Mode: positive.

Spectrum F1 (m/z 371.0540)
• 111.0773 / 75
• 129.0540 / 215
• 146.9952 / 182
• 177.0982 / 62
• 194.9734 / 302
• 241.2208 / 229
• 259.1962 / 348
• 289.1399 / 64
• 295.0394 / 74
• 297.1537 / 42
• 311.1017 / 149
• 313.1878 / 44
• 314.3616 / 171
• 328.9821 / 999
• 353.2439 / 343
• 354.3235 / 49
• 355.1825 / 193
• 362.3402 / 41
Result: Likely metal adduct ion. This scan alone may not settle the call. RT 43.9 min.

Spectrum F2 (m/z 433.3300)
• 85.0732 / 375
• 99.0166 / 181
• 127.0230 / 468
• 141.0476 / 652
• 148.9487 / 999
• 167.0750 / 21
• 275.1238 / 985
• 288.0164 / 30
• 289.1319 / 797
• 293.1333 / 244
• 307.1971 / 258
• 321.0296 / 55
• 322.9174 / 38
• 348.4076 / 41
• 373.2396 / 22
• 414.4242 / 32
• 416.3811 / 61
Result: Best ion formula, uncertain: C27H45O4+. This scan alone may not settle the call. Much of the strong signal is not assigned to this ion. RT 44.6 min.

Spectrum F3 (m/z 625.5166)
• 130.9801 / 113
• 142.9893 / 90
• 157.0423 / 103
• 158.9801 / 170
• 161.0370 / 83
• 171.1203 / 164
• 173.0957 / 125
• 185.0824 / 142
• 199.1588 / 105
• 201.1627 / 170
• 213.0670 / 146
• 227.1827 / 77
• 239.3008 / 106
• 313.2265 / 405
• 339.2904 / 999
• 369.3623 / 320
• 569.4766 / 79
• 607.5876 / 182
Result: Ion formula C41H69O4+; adduct and structure open. This scan alone may not settle the call. RT 45.1 min.

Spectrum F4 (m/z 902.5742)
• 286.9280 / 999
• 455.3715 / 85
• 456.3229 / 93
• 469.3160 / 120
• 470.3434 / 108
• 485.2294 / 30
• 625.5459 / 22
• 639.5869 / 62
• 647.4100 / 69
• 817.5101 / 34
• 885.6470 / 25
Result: Ion formula C47H85NO13P+; adduct and structure open. This ion alone may not settle the call. Much of the strong signal is not assigned to this ion. RT 45.1 min.

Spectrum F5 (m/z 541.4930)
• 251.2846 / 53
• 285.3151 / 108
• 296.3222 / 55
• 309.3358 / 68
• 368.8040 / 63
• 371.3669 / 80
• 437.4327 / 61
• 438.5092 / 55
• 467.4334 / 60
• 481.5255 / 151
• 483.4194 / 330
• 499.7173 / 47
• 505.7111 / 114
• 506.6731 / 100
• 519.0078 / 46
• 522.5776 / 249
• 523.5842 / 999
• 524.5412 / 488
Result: Best ion formula, uncertain: C32H65N2O4+. This scan alone may not settle the call. RT 44.7 min.

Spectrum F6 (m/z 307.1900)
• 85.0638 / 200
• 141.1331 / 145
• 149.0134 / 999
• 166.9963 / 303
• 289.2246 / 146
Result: Ion formula C18H27O4+; adduct and structure open. This scan alone may not settle the call. Much of the strong signal is not assigned to this ion. RT 45.0 min.

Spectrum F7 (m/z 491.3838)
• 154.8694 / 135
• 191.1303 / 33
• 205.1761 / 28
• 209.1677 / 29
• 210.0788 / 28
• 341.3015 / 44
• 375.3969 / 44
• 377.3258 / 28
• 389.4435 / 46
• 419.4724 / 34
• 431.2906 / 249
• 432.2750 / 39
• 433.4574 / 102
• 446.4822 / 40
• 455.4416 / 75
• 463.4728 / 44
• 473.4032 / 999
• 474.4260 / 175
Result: Best ion formula, uncertain: C29H51N2O4+. This scan alone may not settle the call. Much of the strong signal is not assigned to this ion. RT 44.0 min.

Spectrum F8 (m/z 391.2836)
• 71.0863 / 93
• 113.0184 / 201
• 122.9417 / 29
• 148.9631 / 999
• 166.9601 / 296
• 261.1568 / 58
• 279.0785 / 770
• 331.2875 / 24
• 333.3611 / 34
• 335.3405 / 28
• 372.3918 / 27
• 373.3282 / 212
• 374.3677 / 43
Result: Best ion formula, uncertain: C24H39O4+. Much of the strong signal is not assigned to this ion. RT 45.0 min.

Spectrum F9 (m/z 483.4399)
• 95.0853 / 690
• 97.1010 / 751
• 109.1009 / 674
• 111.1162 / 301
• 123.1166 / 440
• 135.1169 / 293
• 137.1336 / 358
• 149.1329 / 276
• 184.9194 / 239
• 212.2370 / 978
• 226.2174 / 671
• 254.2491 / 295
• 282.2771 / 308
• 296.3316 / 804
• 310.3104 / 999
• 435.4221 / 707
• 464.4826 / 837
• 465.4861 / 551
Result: Best ion formula, uncertain: C30H59O4+. This scan alone may not settle the call. RT 44.5 min.

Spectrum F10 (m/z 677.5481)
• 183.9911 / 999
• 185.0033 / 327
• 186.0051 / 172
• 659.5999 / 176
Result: Likely inorganic or metal-containing ion. This scan alone may not settle the call. RT 43.9 min.

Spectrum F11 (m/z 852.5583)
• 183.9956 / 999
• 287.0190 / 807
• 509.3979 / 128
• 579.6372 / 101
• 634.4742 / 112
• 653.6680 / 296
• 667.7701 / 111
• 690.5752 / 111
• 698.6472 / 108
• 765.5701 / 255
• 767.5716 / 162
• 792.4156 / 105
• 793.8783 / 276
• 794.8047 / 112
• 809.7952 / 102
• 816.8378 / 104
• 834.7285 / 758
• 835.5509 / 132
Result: Best ion formula, uncertain: C43H83NO13P+. This ion alone may not settle the call. RT 44.2 min.

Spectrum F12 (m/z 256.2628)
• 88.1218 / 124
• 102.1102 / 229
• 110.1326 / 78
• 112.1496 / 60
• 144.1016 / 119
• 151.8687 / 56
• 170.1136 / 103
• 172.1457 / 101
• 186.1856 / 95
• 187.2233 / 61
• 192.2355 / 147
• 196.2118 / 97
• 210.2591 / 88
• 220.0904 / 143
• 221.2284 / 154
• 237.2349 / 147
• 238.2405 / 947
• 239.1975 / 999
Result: Best ion formula, uncertain: C16H34NO+. This scan alone may not settle the call. Much of the strong signal is not assigned to this ion. RT 45.1 min.

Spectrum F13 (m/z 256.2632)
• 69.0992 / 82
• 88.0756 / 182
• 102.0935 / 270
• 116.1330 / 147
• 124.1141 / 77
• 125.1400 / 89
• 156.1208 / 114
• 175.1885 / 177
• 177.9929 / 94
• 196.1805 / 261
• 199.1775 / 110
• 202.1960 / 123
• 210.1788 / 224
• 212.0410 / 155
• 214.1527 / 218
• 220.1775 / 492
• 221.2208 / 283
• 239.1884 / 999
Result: Best ion formula, uncertain: C16H34NO+. This scan alone may not settle the call. Much of the strong signal is not assigned to this ion. RT 44.1 min.

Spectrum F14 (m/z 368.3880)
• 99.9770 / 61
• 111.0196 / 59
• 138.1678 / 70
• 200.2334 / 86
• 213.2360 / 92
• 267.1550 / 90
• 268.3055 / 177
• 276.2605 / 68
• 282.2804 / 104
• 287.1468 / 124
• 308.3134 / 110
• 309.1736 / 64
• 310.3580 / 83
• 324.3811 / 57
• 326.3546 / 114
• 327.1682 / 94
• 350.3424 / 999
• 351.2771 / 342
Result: Best ion formula, uncertain: C24H50NO+. This scan alone may not settle the call. RT 43.8 min.

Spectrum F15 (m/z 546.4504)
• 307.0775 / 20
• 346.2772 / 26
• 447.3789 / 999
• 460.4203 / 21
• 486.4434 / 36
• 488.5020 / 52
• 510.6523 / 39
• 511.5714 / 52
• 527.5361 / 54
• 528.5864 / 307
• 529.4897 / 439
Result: Best ion formula, uncertain: C34H60NO4+. This scan alone may not settle the call. RT 44.8 min.

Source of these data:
Source: Homo sapiens
Acquired on: LTQ Orbitrap Velos
Treatment: MERS-CoV delta4b mutant infection
Material: Calu-3 2B4 cells
Time: 12 hours
Method: lipidomics, positive mode
Title: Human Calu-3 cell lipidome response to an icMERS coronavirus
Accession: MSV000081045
